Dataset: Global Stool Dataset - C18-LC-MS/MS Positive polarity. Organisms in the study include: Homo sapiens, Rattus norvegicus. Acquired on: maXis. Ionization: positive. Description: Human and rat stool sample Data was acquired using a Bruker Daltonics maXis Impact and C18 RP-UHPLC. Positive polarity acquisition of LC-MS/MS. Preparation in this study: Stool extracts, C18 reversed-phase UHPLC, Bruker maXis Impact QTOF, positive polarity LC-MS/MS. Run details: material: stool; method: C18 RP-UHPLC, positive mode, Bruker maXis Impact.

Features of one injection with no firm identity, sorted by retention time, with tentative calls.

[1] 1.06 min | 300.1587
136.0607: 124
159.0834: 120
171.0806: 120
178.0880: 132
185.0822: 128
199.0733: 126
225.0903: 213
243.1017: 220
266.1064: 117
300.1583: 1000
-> Best ion formula, uncertain: C18H22NO3+.

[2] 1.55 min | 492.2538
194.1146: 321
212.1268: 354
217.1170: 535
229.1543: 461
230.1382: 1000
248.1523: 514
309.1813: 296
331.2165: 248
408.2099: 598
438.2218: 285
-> Losses from the precursor: 3 H2O to 438.2218. No formula scored well. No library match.

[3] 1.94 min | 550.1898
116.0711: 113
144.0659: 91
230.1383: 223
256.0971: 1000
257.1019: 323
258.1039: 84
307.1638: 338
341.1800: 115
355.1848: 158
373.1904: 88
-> Best ion formula, uncertain: C26H32NO12+. A better scan would help confirm this.
Assigned peaks: 116.0711 C5H10NO2+; 144.0659 C6H10NO3+; 230.1383 C11H20NO4+; 256.0971 C15H14NO3+
